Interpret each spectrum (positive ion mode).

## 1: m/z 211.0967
105.034	100	C7H5O+ benzoyl
149.060	44	C9H9O2+ (C2H6O2 lost)
95.049	15	C6H7O+ (C5H8O3 lost)
77.040	6	C6H5+ phenyl
150.063	5
ID: [M+H]+ of C11H14O4, probably 2-(2-Hydroxyethoxy)ethyl benzoate, O=C(OCCOCCO)c1ccccc1. Likely class: Benzene and substituted derivatives. Estimated probability 0.75. Retention time: 0.1 min.
Structure candidates for C11H14O4 [M+H]+, most likely first: 2-(2-Hydroxyethoxy)ethyl benzoate, O=C(OCCOCCO)c1ccccc1: 0.75; something else: 0.25

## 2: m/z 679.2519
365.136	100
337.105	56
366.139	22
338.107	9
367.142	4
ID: Formula candidates: C29H43O18+ (100% of fragment height). Retention time: 0.1 min.

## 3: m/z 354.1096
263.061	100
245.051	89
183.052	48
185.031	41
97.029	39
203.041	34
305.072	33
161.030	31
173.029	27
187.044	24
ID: Not annotated. Retention time: 0.3 min.

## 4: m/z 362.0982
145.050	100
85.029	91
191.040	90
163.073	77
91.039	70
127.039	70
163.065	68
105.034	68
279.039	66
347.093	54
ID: By mass alone: 91.039 C3H7O3+, 85.029 C4H5O2+. Retention time: 0.3 min.

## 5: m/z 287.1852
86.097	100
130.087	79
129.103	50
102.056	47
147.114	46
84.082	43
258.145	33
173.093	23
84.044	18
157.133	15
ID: By mass alone: 86.097 C5H12N+, 84.082 C5H10N+. Possible markers: 86.097 (leucine or isoleucine immonium), 84.082 (lysine or pipecolate immonium). Retention time: 0.5 min.

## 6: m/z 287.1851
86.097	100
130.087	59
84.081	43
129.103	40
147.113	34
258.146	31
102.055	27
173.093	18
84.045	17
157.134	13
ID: By mass alone: 86.097 C5H12N+, 84.081 C5H10N+, 84.045 C4H6NO+. Possible markers: 86.097 (leucine or isoleucine immonium), 84.081 (lysine or pipecolate immonium), 84.045 (glutamate or glutamine fragment). Retention time: 0.6 min.

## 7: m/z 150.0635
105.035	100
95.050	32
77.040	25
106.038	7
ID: Ion formula C9H9O2+; adduct and structure open. The selected precursor is its M+1 isotope peak. Estimated probability 0.97. Retention time: 0.6 min.

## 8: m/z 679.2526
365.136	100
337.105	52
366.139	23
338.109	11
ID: Formula candidates: C38H40NaO10+ (100% of fragment height). Retention time: 0.8 min.

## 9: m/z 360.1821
163.076	100	C10H11O2+ (C10H15NO3 lost)
105.033	75	C7H5O+
217.075	45
199.065	14
245.071	13
164.081	13
263.079	10
235.087	9
106.038	6
ID: Tentative composition C20H26NO5+. Likely class: Benzene and substituted derivatives. Estimated probability 0.89. Retention time: 1.1 min.

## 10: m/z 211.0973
105.034	100	C7H5O+ benzoyl
149.061	41	C9H9O2+ (C2H6O2 lost)
95.050	14	C6H7O+ (C5H8O3 lost)
77.040	8	C6H5+ phenyl
ID: [M+H]+ of C11H14O4, probably 2-(2-Hydroxyethoxy)ethyl benzoate, O=C(OCCOCCO)c1ccccc1. Estimated probability 0.74. Retention time: 1.2 min.
Structure candidates for C11H14O4 [M+H]+, most likely first: 2-(2-Hydroxyethoxy)ethyl benzoate, O=C(OCCOCCO)c1ccccc1: 0.74; something else: 0.26

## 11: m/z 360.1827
163.077	100	C10H11O2+ (C10H15NO3 lost)
105.034	80	C7H5O+
164.079	10
106.037	8
ID: [M+NH4]+ of C20H22O5; best candidate, uncertain: Di(propylene glycol) dibenzoate, CC(COCC(C)OC(=O)c1ccccc1)OC(=O)c1ccccc1. Estimated probability 0.63. Retention time: 1.3 min.
Structure candidates for C20H22O5 [M+NH4]+, most likely first: Di(propylene glycol) dibenzoate, CC(COCC(C)OC(=O)c1ccccc1)OC(=O)c1ccccc1: 0.63; 2-(2-benzoyloxypropoxy)propyl benzoate, CC(COC(=O)c1ccccc1)OCC(C)OC(=O)c1ccccc1: 0.14; 2-(1-benzoyloxypropan-2-yloxy)propyl benzoate, CC(COC(=O)c1ccccc1)OC(C)COC(=O)c1ccccc1: 0.06; 3-(3-benzoyloxypropoxy)propyl benzoate, O=C(OCCCOCCCOC(=O)c1ccccc1)c1ccccc1: 0.04; something else: 0.13

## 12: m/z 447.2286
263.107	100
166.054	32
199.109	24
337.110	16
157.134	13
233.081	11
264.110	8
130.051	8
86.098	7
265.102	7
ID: Reads as magnesium adduct ion (MgC15H36N4O8Na+). Estimated probability 0.65. Retention time: 1.3 min.

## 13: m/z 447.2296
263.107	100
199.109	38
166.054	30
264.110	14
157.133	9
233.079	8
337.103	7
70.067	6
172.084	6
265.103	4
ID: Reads as magnesium adduct ion (MgC15H36N4O8Na+). Estimated probability 0.65. Retention time: 1.3 min.

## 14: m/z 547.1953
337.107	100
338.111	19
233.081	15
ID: Formula candidates: C26H31N2O11+ (95% of fragment height). Retention time: 1.4 min.

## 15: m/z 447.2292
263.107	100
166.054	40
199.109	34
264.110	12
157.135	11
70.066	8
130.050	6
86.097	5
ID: Reads as magnesium adduct ion (MgC15H36N4O8Na+). Estimated probability 0.65. Retention time: 1.5 min.

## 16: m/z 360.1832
163.077	100	C10H11O2+ (C10H15NO3 lost)
105.034	61	C7H5O+
164.081	16
181.049	7	C9H9O4+ (C11H17NO lost)
ID: [M+NH4]+ of C20H22O5; best candidate, uncertain: Di(propylene glycol) dibenzoate, CC(COCC(C)OC(=O)c1ccccc1)OC(=O)c1ccccc1. Likely class: Benzene and substituted derivatives. Estimated probability 0.63. Retention time: 1.8 min.
Structure candidates for C20H22O5 [M+NH4]+, most likely first: Di(propylene glycol) dibenzoate, CC(COCC(C)OC(=O)c1ccccc1)OC(=O)c1ccccc1: 0.63; 2-(2-benzoyloxypropoxy)propyl benzoate, CC(COC(=O)c1ccccc1)OCC(C)OC(=O)c1ccccc1: 0.14; 2-(1-benzoyloxypropan-2-yloxy)propyl benzoate, CC(COC(=O)c1ccccc1)OC(C)COC(=O)c1ccccc1: 0.06; 3-(3-benzoyloxypropoxy)propyl benzoate, O=C(OCCCOCCCOC(=O)c1ccccc1)c1ccccc1: 0.04; something else: 0.13

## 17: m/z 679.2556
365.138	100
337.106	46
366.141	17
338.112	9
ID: Formula candidates: C40H39O10+ (97% of fragment height). Retention time: 1.9 min.

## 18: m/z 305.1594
305.158	100	C12H26NaO7+ precursor
137.061	34	C8H9O2+ (C4H17NaO5 lost)
105.036	5
181.066	4
215.024	4
285.064	3
138.061	3
ID: [M+Na]+ of C12H26O7, probably Hexaethylene glycol, OCCOCCOCCOCCOCCOCCO. Another ion of the same compound would help confirm this. Estimated probability 0.77. Retention time: 2.0 min.

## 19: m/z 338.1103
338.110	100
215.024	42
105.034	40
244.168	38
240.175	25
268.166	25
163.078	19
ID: Tentative composition C18H18NaO5+. The selected precursor is its M+1 isotope peak. Retention time: 2.1 min.

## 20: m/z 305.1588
305.160	100	C12H26NaO7+ precursor
137.061	35	C8H9O2+ (C4H17NaO5 lost)
150.983	5
105.033	4
122.040	3
197.012	3
217.037	3
138.063	3
241.089	2
ID: [M+Na]+ of C12H26O7, probably Hexaethylene glycol, OCCOCCOCCOCCOCCOCCO. Another ion of the same compound would help confirm this. Estimated probability 0.80. Retention time: 2.1 min.

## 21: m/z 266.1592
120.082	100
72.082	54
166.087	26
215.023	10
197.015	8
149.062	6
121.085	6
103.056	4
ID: Ion C14H21N2O3+, likely [M+H]+ of C14H20N2O3; structure open. The selected precursor is its M+1 isotope peak. Estimated probability 0.78. Retention time: 2.1 min.

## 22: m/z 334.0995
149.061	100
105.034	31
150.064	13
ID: No confident match or formula. Retention time: 2.2 min.

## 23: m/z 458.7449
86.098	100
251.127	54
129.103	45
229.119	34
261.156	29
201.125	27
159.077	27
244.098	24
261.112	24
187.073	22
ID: By mass alone: 86.098 C5H12N+. Possible markers: 86.098 (leucine or isoleucine immonium). Retention time: 2.3 min.

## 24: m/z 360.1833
163.077	100	C10H11O2+ (C10H15NO3 lost)
105.034	60	C7H5O+
181.050	40	C9H9O4+ (C11H17NO lost)
164.080	8
153.056	4	C8H9O3+
ID: [M+NH4]+ of C20H22O5; best candidate, uncertain: Di(propylene glycol) dibenzoate, CC(COCC(C)OC(=O)c1ccccc1)OC(=O)c1ccccc1. Estimated probability 0.61. Retention time: 2.4 min.
Structure candidates for C20H22O5 [M+NH4]+, most likely first: Di(propylene glycol) dibenzoate, CC(COCC(C)OC(=O)c1ccccc1)OC(=O)c1ccccc1: 0.61; 2-(2-benzoyloxypropoxy)propyl benzoate, CC(COC(=O)c1ccccc1)OCC(C)OC(=O)c1ccccc1: 0.14; 2-(1-benzoyloxypropan-2-yloxy)propyl benzoate, CC(COC(=O)c1ccccc1)OC(C)COC(=O)c1ccccc1: 0.06; 3-(3-benzoyloxypropoxy)propyl benzoate, O=C(OCCCOCCCOC(=O)c1ccccc1)c1ccccc1: 0.04; something else: 0.15

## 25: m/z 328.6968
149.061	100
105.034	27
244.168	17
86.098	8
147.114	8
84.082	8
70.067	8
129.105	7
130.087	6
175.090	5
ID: By mass alone: 86.098 C5H12N+, 84.082 C5H10N+. Retention time: 2.4 min.

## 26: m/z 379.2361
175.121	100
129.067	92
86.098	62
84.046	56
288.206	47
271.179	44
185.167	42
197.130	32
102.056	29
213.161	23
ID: By mass alone: 102.056 C4H8NO2+, 86.098 C5H12N+, 84.046 C4H6NO+. Possible markers: 86.098 (leucine or isoleucine immonium), 84.046 (glutamate or glutamine fragment). Retention time: 2.7 min.

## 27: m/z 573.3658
248.127	100	C9H18N3O5+
199.183	92	C11H23N2O+
227.178	86	C12H23N2O2+
147.078	71	C5H11N2O3+
86.098	24	C5H12N+
130.051	19	C5H8NO3+
347.196	16	C14H27N4O6+
201.125	16	C9H17N2O3+
326.247	15	C17H32N3O3+
228.181	12
ID: Tentatively CCC(C)C(NC(=O)C(N)CC(C)C)C(=O)NC(C(=O)NC(C(=O)NC(CCC(N)=O)C(=O)O)C(C)O)C(C)C or a related isomer (C26H48N6O8, [M+H]+). Estimated probability 0.52. Retention time: 2.8 min.
Structure candidates for C26H48N6O8 [M+H]+, most likely first: CCC(C)C(NC(=O)C(N)CC(C)C)C(=O)NC(C(=O)NC(C(=O)NC(CCC(N)=O)C(=O)O)C(C)O)C(C)C: 0.25; something else: 0.75

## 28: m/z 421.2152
173.130	100	C8H17N2O2+
150.060	31	C5H12NO2S+
201.126	26	C9H17N2O3+
86.098	15	C5H12N+
221.098	14
174.134	10
133.033	5	C5H9O2S+
104.054	4	C4H10NS+
ID: Ion C17H33N4O6S+, likely [M+H]+ of C17H32N4O6S; structure open. A better scan would help confirm this. Estimated probability 0.92. Retention time: 2.8 min.

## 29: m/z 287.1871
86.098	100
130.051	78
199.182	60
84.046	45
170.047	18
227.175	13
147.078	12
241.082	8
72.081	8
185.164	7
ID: By mass alone: 86.098 C5H12N+, 84.046 C4H6NO+, 72.081 C4H10N+. Possible markers: 86.098 (leucine or isoleucine immonium), 84.046 (glutamate or glutamine fragment). Retention time: 2.8 min.

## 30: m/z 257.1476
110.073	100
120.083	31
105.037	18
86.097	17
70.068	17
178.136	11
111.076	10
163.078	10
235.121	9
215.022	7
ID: By mass alone: 86.097 C5H12N+. Possible markers: 86.097 (leucine or isoleucine immonium). Retention time: 2.9 min.

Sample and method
Sample origin: Homo sapiens
MS platform: maXis
Preparation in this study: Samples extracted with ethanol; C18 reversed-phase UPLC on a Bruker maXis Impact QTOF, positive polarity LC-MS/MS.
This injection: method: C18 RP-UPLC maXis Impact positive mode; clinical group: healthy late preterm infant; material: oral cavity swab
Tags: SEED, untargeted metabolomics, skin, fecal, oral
